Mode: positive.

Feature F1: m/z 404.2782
83.089; 0.23
107.086; 0.42 <C8H11+>
121.101; 0.38 <C9H13+>
134.095; 0.30
145.102; 0.60
147.116; 0.36 <C11H15+>
148.111; 0.28 <C10H14N+>
149.132; 0.38 <C11H17+>
159.114; 0.38
189.166; 0.44
199.146; 0.44
228.174; 0.26 <C16H22N+>
322.251; 0.66 <C23H32N+ loss of CH6O4>
329.193; 0.26
350.248; 0.45 <C24H32NO+ loss of 3 H2O>
368.259; 0.99 <C24H34NO2+ loss of 2 H2O>
386.268; 0.62 <C24H36NO3+ loss of H2O>
404.278; 1.00 <C24H38NO4+ (precursor)>
-> C24H38NO4+; most likely C24H37NO4 as [M+H]+. No structure assigned. Retention 210 s.
Possible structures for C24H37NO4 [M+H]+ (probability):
  CC(CCC(=O)O)C1CCC2C3CCC4CC(=O)CCC4(C)C3CC(=O)NC12C: 0.22
  other: 0.78

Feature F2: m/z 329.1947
79.053; 0.12 <C6H7+>
81.069; 0.08 <C6H9+>
85.064; 0.06 <C5H9O+>
93.069; 0.18 <C7H9+>
107.086; 0.28 <C8H11+>
109.099; 0.05
121.101; 0.14 <C9H13+>
149.132; 1.00 <C11H17+>
150.135; 0.15
161.130; 0.05
-> C17H29O6+; most likely C17H28O6 as [M+H]+. No structure assigned. Retention 212 s.

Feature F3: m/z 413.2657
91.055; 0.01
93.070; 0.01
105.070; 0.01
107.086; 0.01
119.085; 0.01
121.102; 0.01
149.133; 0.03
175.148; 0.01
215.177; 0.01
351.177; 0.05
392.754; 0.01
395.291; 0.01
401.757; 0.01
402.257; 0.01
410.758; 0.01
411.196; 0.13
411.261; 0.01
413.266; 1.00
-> Ion formula probably C24H38NaO4+. A better scan would help confirm this. Retention 214 s.

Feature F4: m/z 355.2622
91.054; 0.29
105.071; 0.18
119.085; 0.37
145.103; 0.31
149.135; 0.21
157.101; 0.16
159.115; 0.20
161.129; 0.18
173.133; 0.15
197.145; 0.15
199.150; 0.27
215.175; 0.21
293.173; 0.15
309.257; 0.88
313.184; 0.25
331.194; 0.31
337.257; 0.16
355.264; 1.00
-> Composition C24H35O2+; not identified further. Some main peaks are unassigned, so the spectrum may be mixed. Retention 216 s.

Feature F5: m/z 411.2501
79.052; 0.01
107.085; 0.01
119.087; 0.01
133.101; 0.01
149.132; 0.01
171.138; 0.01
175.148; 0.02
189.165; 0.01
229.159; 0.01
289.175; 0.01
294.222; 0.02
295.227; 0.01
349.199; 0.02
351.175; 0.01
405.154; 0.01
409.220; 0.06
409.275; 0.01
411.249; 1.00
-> Ion formula probably C24H36NaO4+. A better scan would help confirm this. Retention 219 s.

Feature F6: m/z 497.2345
81.070; 0.04 <C6H9+>
91.053; 0.06 <C7H7+>
93.069; 0.04 <C7H9+>
95.086; 0.05 <C7H11+>
105.068; 0.04
107.086; 0.04 <C8H11+>
119.085; 0.11 <C9H11+>
133.100; 0.07 <C10H13+>
147.116; 0.04 <C11H15+>
171.136; 0.05
175.148; 0.22 <C13H19+>
435.234; 0.08 <C22H36NaO7+ loss of CH2O3>
437.212; 0.26 <C21H34NaO8+ loss of C2H4O2>
494.360; 0.10
495.132; 0.03
495.256; 0.30
495.367; 0.05
497.234; 1.00 <C23H38NaO10+ (precursor)>
-> Ion formula probably C23H38NaO10+. Retention 220 s.

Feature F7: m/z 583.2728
79.055; 0.02 <C6H7+>
81.069; 0.02 <C6H9+>
95.085; 0.04 <C7H11+>
107.085; 0.02 <C8H11+>
117.069; 0.04 <C9H9+>
119.086; 0.03 <C9H11+>
131.085; 0.05 <C10H11+>
133.102; 0.02 <C10H13+>
145.101; 0.08 <C11H13+>
146.106; 0.02
159.116; 0.06 <C12H15+>
201.163; 0.13 <C15H21+>
202.167; 0.02
343.188; 0.02 <C19H28NaO4+>
523.253; 0.11 <C27H39O10+ loss of H5NaO2>
524.251; 0.03
581.293; 0.11
583.271; 1.00 <C27H44NaO12+ (precursor)>
-> Ion formula probably C27H44NaO12+. A better scan would help confirm this. Retention 224 s.

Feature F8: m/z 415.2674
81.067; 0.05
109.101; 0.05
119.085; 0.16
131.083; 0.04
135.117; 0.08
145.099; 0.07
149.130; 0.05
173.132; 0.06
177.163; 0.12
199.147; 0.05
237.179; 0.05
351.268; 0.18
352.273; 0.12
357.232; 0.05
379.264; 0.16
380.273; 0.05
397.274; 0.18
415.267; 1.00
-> Fragments with one fitting formula: 173.132 C13H17+, 135.117 C10H15+, 119.085 C9H11+, 109.101 C8H13+. Formula: undetermined. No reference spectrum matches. Retention 235 s.

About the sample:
Organism or sample type: Homo sapiens
Instrument: maXis
Study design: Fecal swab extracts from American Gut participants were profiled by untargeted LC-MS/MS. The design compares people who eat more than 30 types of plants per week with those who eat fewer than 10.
Material: feces (swab extract)
Extract: 90% ethanol-water
Dataset: AMG Veg 500 09222016
Repository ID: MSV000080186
